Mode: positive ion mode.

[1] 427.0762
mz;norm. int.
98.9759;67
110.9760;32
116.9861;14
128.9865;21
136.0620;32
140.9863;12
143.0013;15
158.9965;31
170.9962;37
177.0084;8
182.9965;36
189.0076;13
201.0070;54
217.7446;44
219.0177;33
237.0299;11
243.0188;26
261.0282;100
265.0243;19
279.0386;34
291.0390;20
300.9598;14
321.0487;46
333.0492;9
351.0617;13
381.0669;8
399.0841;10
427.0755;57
Neutral losses: C6H10O5 to 265.0243. No confident formula. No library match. RT 2.3 min. Collision energy 40.

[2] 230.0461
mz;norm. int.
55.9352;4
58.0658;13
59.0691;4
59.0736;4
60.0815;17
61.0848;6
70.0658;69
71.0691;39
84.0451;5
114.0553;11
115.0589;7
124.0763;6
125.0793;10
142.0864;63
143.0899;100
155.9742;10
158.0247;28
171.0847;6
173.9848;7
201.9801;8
No confident formula. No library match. The spectrum may be mixed. RT 2.3 min. Collision energy 40.

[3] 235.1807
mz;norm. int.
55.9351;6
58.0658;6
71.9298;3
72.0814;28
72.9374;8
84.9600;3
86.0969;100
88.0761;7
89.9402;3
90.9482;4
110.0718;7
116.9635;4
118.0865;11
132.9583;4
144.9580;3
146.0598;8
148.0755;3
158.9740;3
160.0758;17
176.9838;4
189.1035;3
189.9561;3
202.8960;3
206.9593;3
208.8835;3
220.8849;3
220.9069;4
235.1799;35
Likely formula C14H22N2O ([M+H]+, ion C14H23N2O+). Likely class: Benzene and substituted derivatives. The spectrum may be mixed. RT 2.3 min. Collision energy 40.
Annotated peaks: 58.0658 = C3H8N+ | 72.0814 = C4H10N+ | 86.0969 = C5H12N+ | 88.0761 = C4H10NO+ | 235.1799 = C14H23N2O+ (precursor)

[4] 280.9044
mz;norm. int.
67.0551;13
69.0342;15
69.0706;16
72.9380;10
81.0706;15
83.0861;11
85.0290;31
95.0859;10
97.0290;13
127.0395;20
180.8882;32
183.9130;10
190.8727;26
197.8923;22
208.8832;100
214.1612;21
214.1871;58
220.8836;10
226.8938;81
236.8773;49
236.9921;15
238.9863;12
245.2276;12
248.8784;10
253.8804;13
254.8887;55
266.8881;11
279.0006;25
Reads as inorganic or metal-containing ion. The spectrum may be mixed. RT 2.3 min. Collision energy 40.

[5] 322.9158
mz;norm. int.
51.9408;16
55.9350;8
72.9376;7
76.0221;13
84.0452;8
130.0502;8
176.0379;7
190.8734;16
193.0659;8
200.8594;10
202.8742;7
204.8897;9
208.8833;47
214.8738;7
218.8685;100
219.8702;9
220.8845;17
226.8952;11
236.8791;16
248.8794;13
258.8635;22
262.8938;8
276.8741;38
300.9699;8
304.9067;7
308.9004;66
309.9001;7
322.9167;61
Reads as inorganic or metal-containing ion. RT 2.4 min. Collision energy 40.

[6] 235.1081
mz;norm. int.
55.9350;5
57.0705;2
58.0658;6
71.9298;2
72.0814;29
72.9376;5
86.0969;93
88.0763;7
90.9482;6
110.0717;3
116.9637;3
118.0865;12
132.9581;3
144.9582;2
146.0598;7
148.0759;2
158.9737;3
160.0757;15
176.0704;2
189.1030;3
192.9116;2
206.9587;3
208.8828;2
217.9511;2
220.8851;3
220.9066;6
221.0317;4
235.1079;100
Ion formula probably C12H15N2O3+. The spectrum may be mixed. RT 2.4 min. Collision energy 40.

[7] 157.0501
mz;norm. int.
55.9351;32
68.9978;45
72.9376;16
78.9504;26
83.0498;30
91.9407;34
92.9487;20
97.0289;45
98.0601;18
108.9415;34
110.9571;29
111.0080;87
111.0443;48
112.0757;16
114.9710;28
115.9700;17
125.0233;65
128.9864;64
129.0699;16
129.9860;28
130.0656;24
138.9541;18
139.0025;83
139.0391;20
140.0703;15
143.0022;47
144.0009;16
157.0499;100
Neutral losses: CH4O to 125.0233, CH2O2 to 111.0443, C2H6O to 111.0080, C2H4O2 to 97.0289. Fragments with one fitting formula: 111.0443 C6H7O2+, 111.0080 C5H3O3+, 97.0289 C5H5O2+, 83.0498 C5H7O+. No confident formula. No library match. The spectrum may be mixed. RT 2.4 min. Collision energy 40.

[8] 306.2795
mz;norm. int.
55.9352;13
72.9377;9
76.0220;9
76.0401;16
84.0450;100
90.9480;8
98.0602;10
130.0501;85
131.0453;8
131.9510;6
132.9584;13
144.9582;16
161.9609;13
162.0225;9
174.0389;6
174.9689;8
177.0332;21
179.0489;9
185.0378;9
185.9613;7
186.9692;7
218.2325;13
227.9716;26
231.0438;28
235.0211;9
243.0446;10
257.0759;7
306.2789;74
Ion formula probably C20H36NO+. This ion alone may not settle the call. Much of the strong signal is not assigned to this ion. The spectrum may be mixed. RT 2.4 min. Collision energy 40.

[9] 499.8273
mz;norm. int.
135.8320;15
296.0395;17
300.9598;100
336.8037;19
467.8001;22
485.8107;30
Reads as inorganic or metal-containing ion. RT 2.4 min. Collision energy 40.

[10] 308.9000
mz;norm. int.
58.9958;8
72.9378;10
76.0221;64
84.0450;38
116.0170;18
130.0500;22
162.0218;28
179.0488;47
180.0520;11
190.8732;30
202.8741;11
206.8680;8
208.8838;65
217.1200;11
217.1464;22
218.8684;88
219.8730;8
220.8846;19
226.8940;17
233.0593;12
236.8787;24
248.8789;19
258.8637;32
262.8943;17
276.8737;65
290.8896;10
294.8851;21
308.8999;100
Reads as inorganic or metal-containing ion. RT 2.4 min. Collision energy 40.

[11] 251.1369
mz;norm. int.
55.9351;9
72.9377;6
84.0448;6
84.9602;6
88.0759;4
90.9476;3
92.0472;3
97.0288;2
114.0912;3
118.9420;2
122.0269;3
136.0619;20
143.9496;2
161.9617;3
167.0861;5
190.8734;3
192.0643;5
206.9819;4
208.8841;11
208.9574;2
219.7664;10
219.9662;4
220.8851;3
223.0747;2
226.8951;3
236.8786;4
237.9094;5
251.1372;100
The ion is C11H20N2NaO3+. This ion alone may not settle the call. RT 2.4 min. Collision energy 40.

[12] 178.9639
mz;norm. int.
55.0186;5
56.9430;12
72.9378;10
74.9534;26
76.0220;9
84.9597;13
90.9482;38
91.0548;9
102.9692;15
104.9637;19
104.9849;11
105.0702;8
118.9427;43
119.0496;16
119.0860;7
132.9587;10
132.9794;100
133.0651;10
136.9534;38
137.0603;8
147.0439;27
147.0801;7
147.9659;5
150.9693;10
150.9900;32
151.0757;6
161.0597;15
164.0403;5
Reads as inorganic or metal-containing ion. The spectrum may be mixed. RT 2.4 min. Collision energy 40.

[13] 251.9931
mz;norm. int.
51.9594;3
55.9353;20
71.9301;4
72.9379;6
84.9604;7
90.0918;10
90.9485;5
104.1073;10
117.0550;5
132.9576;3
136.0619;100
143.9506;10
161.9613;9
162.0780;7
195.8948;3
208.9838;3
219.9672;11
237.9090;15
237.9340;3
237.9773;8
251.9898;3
Reads as inorganic or metal-containing ion. The spectrum may be mixed. RT 2.4 min. Collision energy 40.

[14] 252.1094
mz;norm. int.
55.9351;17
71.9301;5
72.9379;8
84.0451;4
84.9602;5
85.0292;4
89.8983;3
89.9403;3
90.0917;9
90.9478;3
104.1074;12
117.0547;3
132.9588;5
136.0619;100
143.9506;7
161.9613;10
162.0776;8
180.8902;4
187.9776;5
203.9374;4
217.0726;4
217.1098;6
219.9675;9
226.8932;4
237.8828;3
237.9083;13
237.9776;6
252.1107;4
[M+H]+ of C10H13N5O3; a weak lead is cordycepin, Nc1ncnc2c1ncn2C1OC(CO)CC1O or something close to it. The spectrum may be mixed. RT 2.4 min. Collision energy 40.
Annotated peaks: 85.0292 = C4H5O2+ | 136.0619 = C5H6N5+ | 162.0776 = C7H8N5+ (loss of C3H6O3) | 252.1107 = C10H14N5O3+ (precursor)
Possible structures for C10H13N5O3 [M+H]+ (probability): cordycepin, Nc1ncnc2c1ncn2C1OC(CO)CC1O (0.26) | Oxetanocin A, Nc1ncnc2c1ncn2C1OC(CO)C1CO (0.03) | 5'-deoxyadenosine, CC1OC(n2cnc3c(N)ncnc32)C(O)C1O (0.03) | none of these (0.68)

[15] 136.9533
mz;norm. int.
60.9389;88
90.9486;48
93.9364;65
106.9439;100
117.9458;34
Reads as inorganic or metal-containing ion. The spectrum may be mixed. RT 2.4 min. Collision energy 40.

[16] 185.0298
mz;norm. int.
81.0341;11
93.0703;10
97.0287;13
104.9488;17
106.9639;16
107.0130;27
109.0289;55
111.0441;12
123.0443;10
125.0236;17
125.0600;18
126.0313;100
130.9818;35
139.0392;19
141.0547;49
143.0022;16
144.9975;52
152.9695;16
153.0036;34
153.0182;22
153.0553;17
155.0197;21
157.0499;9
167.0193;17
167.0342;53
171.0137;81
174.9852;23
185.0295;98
Neutral losses: CH4O to 153.0036. No confident formula. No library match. The spectrum may be mixed. RT 2.4 min. Collision energy 40.

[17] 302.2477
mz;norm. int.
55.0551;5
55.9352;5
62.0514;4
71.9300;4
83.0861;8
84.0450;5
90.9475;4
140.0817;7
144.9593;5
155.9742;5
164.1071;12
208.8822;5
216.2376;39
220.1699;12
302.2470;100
Ion formula probably C20H32NO+. A better scan would help confirm this. RT 2.4 min. Collision energy 40.

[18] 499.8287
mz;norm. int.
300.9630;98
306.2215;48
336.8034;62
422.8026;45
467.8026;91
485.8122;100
Reads as inorganic or metal-containing ion. RT 2.4 min. Collision energy 40.

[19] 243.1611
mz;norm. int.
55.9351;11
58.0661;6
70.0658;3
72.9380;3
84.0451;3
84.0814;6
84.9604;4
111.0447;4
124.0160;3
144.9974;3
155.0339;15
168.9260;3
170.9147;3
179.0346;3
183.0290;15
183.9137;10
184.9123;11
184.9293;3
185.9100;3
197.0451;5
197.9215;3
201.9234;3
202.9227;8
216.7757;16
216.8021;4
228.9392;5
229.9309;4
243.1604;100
Fragments with one fitting formula: 111.0447 C6H7O2+, 84.0814 C5H10N+, 70.0658 C4H8N+, 58.0661 C3H8N+. No confident formula. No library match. The spectrum may be mixed. RT 2.4 min. Collision energy 40.

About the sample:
Organism: Triticum aestivum
Instrument: Thermo Q Exactive HF-X Orbitrap
Extract: 80% methanol
Method: positive polarity, C18
Strain: Zhengmai 7698
Material: grain
Sample: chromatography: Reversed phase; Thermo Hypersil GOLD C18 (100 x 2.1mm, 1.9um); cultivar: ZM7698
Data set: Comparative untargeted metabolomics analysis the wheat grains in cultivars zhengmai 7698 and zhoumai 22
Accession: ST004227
